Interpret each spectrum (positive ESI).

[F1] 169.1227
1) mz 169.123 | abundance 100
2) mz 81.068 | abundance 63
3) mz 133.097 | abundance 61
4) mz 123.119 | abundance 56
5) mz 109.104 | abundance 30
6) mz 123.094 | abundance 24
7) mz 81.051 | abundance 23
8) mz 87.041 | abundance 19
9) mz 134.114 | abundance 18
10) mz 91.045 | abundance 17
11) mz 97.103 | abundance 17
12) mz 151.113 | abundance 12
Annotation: Likely formula C10H16O2 ([M+H]+, ion C10H17O2+). tR 6.2 min.

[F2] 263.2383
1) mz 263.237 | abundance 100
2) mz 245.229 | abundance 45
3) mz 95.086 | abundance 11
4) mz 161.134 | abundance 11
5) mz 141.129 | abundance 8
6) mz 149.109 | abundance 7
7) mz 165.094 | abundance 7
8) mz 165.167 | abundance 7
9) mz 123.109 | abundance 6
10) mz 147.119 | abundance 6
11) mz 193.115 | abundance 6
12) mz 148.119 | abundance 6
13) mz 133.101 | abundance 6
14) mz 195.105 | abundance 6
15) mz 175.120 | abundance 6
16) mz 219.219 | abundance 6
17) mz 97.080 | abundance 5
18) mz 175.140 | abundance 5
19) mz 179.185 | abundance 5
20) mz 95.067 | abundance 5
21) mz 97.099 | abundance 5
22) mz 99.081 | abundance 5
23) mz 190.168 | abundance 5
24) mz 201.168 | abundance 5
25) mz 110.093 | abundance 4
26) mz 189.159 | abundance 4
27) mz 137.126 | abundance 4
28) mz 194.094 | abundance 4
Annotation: Best ion formula, uncertain: C18H31O+. tR 6.2 min.

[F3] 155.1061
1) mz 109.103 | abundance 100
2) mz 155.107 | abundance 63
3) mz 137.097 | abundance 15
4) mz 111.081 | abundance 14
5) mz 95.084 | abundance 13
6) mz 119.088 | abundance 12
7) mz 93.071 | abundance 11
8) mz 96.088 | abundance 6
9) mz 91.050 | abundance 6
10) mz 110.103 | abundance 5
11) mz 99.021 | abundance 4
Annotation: Likely formula C9H14O2 ([M+H]+, ion C9H15O2+). This scan alone may not settle the call. tR 6.3 min.
Annotated peaks: 155.107 precursor; 137.097 C9H13O+ (H2O lost); 111.081 C7H11O+ (C2H4O lost); 109.103 C8H13+ (CH2O2 lost); 95.084 C7H11+ (C2H4O2 lost); 93.071 C7H9+ (C2H6O2 lost)
Possible structures for C9H14O2 [M+H]+ (probability): Octahydrocoumarin, trans-(-)-, O=C1CCC2CCCCC2O1 (0.30); 5-pent-1-enyloxolan-2-one, CCCC=CC1CCC(=O)O1 (0.16); 5-(3-methylbut-1-enyl)oxolan-2-one, CC(C)C=CC1CCC(=O)O1 (0.04); 5-(2,2-dimethylcyclopropyl)oxolan-2-one, CC1(C)CC1C1CCC(=O)O1 (0.03); something else (0.47)

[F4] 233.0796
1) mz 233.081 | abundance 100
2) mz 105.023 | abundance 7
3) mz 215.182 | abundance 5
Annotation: Best ion formula, uncertain: C11H14NaO4+. Another ion of the same compound would help confirm this. tR 6.3 min.

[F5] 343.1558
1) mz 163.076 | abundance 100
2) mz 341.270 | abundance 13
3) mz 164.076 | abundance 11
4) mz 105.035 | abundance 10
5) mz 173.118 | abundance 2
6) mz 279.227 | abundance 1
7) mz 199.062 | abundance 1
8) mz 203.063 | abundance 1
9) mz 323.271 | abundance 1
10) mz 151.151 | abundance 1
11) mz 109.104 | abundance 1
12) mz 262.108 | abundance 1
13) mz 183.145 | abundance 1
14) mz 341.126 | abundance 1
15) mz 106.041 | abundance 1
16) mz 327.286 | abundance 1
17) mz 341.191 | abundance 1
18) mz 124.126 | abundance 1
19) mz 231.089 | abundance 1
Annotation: [M+H]+ of C20H22O5; a weak lead is Di(propylene glycol) dibenzoate, CC(COCC(C)OC(=O)c1ccccc1)OC(=O)c1ccccc1 or something close to it. This scan alone may not settle the call. tR 6.3 min.
Annotated peaks: 163.076 C10H11O2+; 105.035 C7H5O+
Possible structures for C20H22O5 [M+H]+ (probability): Di(propylene glycol) dibenzoate, CC(COCC(C)OC(=O)c1ccccc1)OC(=O)c1ccccc1 (0.35); 2-(2-benzoyloxypropoxy)propyl benzoate, CC(COC(=O)c1ccccc1)OCC(C)OC(=O)c1ccccc1 (0.08); 3-(3-benzoyloxypropoxy)propyl benzoate, O=C(OCCCOCCCOC(=O)c1ccccc1)c1ccccc1 (0.05); something else (0.52)

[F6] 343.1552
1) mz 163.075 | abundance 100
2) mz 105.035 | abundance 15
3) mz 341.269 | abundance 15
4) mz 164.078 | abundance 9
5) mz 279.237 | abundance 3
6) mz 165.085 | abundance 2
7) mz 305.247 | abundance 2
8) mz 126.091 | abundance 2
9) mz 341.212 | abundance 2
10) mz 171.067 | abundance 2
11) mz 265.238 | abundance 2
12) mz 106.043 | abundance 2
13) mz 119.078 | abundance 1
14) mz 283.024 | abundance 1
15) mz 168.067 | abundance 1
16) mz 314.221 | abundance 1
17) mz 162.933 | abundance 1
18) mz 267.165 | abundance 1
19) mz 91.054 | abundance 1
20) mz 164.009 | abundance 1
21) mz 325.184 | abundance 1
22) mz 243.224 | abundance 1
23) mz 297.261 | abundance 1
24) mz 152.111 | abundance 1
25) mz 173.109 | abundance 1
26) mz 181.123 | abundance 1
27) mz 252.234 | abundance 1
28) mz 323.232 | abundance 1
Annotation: [M+H]+ of C20H22O5; a weak lead is Di(propylene glycol) dibenzoate, CC(COCC(C)OC(=O)c1ccccc1)OC(=O)c1ccccc1 or something close to it. This scan alone may not settle the call. tR 6.3 min.
Annotated peaks: 163.075 C10H11O2+; 105.035 C7H5O+
Possible structures for C20H22O5 [M+H]+ (probability): Di(propylene glycol) dibenzoate, CC(COCC(C)OC(=O)c1ccccc1)OC(=O)c1ccccc1 (0.38); 2-(2-benzoyloxypropoxy)propyl benzoate, CC(COC(=O)c1ccccc1)OCC(C)OC(=O)c1ccccc1 (0.09); 3-(3-benzoyloxypropoxy)propyl benzoate, O=C(OCCCOCCCOC(=O)c1ccccc1)c1ccccc1 (0.05); something else (0.48)

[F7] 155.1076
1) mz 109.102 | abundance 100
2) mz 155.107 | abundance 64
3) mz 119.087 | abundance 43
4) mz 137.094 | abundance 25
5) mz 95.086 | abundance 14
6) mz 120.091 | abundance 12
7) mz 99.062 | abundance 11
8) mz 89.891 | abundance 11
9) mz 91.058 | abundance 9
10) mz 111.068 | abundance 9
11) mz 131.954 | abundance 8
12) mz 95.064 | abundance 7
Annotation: Likely formula C9H14O2 ([M+H]+, ion C9H15O2+). This scan alone may not settle the call. tR 6.3 min.
Annotated peaks: 155.107 precursor; 119.087 C9H11+ (2 H2O lost); 109.102 C8H13+ (CH2O2 lost); 95.086 C7H11+ (C2H4O2 lost)

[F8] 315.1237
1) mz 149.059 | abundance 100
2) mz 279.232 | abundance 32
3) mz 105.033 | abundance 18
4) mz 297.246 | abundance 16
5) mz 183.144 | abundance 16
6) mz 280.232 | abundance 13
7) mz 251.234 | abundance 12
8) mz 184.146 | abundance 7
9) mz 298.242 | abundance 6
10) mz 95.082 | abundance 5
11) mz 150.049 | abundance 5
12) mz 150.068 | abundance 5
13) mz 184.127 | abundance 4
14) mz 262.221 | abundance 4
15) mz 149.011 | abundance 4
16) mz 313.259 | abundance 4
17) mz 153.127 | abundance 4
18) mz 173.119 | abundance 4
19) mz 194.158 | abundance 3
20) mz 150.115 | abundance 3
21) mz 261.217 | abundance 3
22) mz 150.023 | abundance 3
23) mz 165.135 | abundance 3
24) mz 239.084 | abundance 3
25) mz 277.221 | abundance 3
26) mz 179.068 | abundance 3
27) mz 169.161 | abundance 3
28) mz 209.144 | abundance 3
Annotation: [M+H]+ of C18H18O5, probably Diethylene glycol dibenzoate, O=C(OCCOCCOC(=O)c1ccccc1)c1ccccc1. This scan alone may not settle the call. tR 6.4 min.
Annotated peaks: 149.059 C9H9O2+; 105.033 C7H5O+ benzoyl
Possible structures for C18H18O5 [M+H]+ (probability): Diethylene glycol dibenzoate, O=C(OCCOCCOC(=O)c1ccccc1)c1ccccc1 (0.83); something else (0.17)

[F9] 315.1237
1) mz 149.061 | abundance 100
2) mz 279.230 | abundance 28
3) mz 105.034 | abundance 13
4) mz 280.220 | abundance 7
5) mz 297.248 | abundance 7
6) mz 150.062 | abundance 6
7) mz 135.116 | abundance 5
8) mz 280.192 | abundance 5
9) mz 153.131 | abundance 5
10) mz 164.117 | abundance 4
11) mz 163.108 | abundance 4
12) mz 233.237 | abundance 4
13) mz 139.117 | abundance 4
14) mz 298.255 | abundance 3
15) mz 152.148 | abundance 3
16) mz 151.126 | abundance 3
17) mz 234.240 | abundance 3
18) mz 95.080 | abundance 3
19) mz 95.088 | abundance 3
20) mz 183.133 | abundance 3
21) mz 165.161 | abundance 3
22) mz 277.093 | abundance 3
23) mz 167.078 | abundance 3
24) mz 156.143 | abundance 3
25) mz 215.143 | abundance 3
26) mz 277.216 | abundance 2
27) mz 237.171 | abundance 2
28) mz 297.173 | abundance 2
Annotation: Likely formula C18H18O5 ([M+H]+, ion C18H19O5+). This scan alone may not settle the call. tR 6.4 min.
Annotated peaks: 149.061 C9H9O2+; 135.116 C10H15+; 105.034 C7H5O+
Possible structures for C18H18O5 [M+H]+ (probability): Diethylene glycol dibenzoate, O=C(OCCOCCOC(=O)c1ccccc1)c1ccccc1 (0.29); something else (0.71)

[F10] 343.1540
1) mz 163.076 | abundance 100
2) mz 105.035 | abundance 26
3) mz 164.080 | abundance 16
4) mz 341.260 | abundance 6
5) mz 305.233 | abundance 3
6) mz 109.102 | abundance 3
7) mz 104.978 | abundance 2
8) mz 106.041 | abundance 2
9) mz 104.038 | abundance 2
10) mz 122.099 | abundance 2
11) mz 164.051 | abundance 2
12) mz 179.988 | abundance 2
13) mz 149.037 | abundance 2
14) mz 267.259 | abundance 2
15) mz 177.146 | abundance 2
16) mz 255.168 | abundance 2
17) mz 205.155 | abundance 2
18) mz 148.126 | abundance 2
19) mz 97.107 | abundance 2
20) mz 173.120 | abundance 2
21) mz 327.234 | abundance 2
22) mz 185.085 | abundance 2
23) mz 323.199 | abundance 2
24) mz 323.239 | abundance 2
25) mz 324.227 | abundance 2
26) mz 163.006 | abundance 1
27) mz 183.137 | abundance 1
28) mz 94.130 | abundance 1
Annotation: [M+H]+ of C20H22O5; a weak lead is Di(propylene glycol) dibenzoate, CC(COCC(C)OC(=O)c1ccccc1)OC(=O)c1ccccc1 or something close to it. This scan alone may not settle the call. tR 6.5 min.
Annotated peaks: 163.076 C10H11O2+; 105.035 C7H5O+
Possible structures for C20H22O5 [M+H]+ (probability): Di(propylene glycol) dibenzoate, CC(COCC(C)OC(=O)c1ccccc1)OC(=O)c1ccccc1 (0.43); 2-(2-benzoyloxypropoxy)propyl benzoate, CC(COC(=O)c1ccccc1)OCC(C)OC(=O)c1ccccc1 (0.06); 3-(3-benzoyloxypropoxy)propyl benzoate, O=C(OCCCOCCCOC(=O)c1ccccc1)c1ccccc1 (0.05); something else (0.46)

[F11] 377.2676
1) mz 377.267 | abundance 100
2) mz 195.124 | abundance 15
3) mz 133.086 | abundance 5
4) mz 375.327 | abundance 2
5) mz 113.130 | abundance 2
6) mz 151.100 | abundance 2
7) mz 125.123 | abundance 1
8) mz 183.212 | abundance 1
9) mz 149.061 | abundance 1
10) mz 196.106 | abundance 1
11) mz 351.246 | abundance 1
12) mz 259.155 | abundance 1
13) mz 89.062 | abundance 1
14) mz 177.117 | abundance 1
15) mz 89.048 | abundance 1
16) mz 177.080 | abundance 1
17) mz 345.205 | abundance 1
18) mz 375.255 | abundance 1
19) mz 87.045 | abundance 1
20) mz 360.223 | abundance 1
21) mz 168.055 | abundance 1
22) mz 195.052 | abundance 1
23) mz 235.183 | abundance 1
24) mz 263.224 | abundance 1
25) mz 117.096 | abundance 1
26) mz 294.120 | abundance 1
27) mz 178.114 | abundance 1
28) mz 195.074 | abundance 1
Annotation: Best ion formula, uncertain: C21H38NaO4+. Another ion of the same compound would help confirm this. tR 6.6 min.

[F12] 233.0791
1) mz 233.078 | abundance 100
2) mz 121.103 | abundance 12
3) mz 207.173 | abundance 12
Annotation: Composition C11H14NaO4+; not identified further. Another ion of the same compound would help confirm this. tR 6.7 min.

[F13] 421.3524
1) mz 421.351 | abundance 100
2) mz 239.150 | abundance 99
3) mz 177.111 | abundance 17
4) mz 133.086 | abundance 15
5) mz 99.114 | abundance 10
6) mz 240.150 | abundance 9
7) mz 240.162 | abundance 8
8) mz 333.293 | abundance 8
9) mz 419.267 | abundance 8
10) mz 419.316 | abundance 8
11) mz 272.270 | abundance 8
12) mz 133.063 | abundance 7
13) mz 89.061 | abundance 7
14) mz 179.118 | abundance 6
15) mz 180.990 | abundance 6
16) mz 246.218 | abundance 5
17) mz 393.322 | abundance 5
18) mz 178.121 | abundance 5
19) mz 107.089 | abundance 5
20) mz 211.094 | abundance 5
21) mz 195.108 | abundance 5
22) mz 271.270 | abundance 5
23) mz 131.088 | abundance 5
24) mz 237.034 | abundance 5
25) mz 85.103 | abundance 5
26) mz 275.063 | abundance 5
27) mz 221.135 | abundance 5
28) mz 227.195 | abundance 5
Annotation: Likely formula C23H48O6 ([M+H]+, ion C23H49O6+). This scan alone may not settle the call. tR 6.7 min.
Annotated peaks: 421.351 precursor; 393.322 C21H45O6+ (C2H4 lost); 239.150 C10H23O6+; 133.063 C9H9O+
Possible structures for C23H48O6 [M+H]+ (probability): 2-[2-[2-[2-(2-tridecoxyethoxy)ethoxy]ethoxy]ethoxy]ethanol, CCCCCCCCCCCCCOCCOCCOCCOCCOCCO (0.31); CCCCCCCOCCOCCOCCOCCOCCOCCCCCC (0.05); CCCCCCCCOCCOCCOCCOCCOCCOCCCCC (0.04); CCC(CCCCCCOCCOCCOCCOCCOCCO)CC(C)C (0.03); something else (0.57)

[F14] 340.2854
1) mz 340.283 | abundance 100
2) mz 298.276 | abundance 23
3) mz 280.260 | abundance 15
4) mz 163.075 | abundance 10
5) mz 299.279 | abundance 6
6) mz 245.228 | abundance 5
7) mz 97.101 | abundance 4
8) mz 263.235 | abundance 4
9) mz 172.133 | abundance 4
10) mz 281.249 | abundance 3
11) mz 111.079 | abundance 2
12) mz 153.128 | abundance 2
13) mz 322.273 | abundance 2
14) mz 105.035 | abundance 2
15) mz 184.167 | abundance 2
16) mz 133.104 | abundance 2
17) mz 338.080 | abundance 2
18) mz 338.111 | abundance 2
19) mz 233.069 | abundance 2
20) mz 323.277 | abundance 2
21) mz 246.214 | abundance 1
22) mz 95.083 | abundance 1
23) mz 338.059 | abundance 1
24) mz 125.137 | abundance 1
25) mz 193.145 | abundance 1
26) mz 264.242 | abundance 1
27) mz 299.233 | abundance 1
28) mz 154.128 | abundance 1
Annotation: Best ion formula, uncertain: C20H38NO3+. tR 6.7 min.
Annotated peaks: 340.283 precursor; 322.273 C20H36NO2+ (H2O lost); 298.276 C18H36NO2+ (C2H2O lost); 281.249 C18H33O2+ (C2H5NO lost); 263.235 C18H31O+ (C2H7NO2 lost); 245.228 C18H29+ (C2H9NO3 lost); 172.133 C9H18NO2+; 163.075 C10H11O2+; 153.128 C10H17O+; 105.035 C7H5O+; 97.101 C7H13+

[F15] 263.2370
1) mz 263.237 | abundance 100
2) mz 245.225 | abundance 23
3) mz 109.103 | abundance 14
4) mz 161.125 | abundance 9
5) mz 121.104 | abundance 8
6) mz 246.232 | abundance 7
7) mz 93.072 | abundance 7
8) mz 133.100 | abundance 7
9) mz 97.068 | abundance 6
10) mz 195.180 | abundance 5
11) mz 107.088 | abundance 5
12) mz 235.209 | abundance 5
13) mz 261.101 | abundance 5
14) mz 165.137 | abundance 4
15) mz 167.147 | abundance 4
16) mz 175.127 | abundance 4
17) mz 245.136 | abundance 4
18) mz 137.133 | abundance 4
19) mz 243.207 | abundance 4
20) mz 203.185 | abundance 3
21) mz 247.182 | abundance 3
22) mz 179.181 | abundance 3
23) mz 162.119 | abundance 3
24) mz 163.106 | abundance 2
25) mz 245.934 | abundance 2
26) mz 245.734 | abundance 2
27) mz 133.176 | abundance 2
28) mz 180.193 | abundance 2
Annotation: Best ion formula, uncertain: C18H31O+. tR 6.7 min.

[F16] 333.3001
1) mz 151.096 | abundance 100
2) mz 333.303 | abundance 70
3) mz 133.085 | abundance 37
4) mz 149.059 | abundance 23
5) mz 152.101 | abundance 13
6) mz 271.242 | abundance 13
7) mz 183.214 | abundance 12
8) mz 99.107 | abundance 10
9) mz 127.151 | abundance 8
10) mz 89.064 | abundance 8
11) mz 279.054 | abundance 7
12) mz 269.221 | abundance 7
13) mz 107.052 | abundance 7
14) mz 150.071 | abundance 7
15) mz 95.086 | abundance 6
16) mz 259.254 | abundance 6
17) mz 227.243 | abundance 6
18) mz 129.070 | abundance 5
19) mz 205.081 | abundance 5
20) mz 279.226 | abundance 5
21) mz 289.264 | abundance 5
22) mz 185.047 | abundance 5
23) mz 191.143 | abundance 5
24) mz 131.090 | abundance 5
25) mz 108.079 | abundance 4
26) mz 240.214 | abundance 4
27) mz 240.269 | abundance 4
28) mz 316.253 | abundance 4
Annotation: Best ion formula, uncertain: C19H41O4+. Class: Organooxygen compounds. tR 6.8 min.
Annotated peaks: 333.303 precursor; 151.096 C6H15O4+; 95.086 C7H11+
Possible structures for C19H40O4 [M+H]+ (probability): 2-[2-(2-tridecoxyethoxy)ethoxy]ethanol, CCCCCCCCCCCCCOCCOCCOCCO (0.38); 2-[2-(2-tridecan-2-yloxyethoxy)ethoxy]ethanol, CCCCCCCCCCCC(C)OCCOCCOCCO (0.04); 2-[2-(2-tridecan-6-yloxyethoxy)ethoxy]ethanol, CCCCCCCC(CCCCC)OCCOCCOCCO (0.03); 2-[2-[2-(11-methyldodecoxy)ethoxy]ethoxy]ethanol, CC(C)CCCCCCCCCCOCCOCCOCCO (0.03); something else (0.52)

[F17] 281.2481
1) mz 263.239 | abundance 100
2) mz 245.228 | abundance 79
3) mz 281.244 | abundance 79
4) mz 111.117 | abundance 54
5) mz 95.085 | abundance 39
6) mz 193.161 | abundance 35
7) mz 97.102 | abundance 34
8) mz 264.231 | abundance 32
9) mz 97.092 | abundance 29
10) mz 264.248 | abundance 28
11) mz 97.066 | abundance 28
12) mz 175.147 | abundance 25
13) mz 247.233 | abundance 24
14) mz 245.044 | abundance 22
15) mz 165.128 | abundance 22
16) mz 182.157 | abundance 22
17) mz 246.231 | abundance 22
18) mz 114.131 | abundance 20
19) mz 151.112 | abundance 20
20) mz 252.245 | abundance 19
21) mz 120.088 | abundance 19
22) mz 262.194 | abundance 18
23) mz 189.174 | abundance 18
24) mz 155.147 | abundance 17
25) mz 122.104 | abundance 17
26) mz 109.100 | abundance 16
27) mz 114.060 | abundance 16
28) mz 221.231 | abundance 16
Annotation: Composition C18H33O2+; not identified further. tR 6.8 min.

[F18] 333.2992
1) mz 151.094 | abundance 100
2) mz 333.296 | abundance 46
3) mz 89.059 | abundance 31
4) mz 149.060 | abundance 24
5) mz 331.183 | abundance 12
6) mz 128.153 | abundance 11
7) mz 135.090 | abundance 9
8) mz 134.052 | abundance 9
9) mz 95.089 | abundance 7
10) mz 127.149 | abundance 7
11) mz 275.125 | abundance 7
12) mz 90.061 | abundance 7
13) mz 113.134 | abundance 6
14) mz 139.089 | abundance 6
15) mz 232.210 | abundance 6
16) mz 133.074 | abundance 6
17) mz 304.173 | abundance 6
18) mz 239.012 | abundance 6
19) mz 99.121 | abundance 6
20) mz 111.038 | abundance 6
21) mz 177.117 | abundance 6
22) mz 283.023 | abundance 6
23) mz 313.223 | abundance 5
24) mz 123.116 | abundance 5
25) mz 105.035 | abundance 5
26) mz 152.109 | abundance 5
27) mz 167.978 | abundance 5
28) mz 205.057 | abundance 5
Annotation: Best ion formula, uncertain: C19H41O4+. tR 6.8 min.

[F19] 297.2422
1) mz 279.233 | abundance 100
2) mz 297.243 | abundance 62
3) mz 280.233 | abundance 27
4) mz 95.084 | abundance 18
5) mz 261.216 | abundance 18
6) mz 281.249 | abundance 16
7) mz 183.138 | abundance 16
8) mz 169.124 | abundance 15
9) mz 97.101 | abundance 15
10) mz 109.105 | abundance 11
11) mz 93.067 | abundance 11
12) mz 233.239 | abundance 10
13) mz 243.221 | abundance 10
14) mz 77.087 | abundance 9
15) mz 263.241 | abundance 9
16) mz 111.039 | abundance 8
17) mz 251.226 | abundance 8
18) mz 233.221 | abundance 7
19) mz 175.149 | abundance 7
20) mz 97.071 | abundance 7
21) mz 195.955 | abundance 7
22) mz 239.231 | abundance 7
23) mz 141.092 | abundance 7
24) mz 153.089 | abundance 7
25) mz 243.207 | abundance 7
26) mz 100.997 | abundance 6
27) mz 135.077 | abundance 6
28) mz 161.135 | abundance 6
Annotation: Best ion formula, uncertain: C18H33O3+. tR 6.8 min.
Annotated peaks: 297.243 precursor; 279.233 C18H31O2+ (H2O lost); 183.138 C11H19O2+; 169.124 C10H17O2+; 141.092 C8H13O2+; 97.101 C7H13+; 95.084 C7H11+

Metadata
Species: Homo sapiens
Acquired on: maXis
Preparation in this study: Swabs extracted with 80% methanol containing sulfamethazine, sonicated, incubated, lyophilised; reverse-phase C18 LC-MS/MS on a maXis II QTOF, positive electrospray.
Sample: extract: 80% methanol; treatment: decomposition of donor body outdoors; clinical group: deceased; method: reverse phase C18, positive ESI, maXis II; material: skin swab
Data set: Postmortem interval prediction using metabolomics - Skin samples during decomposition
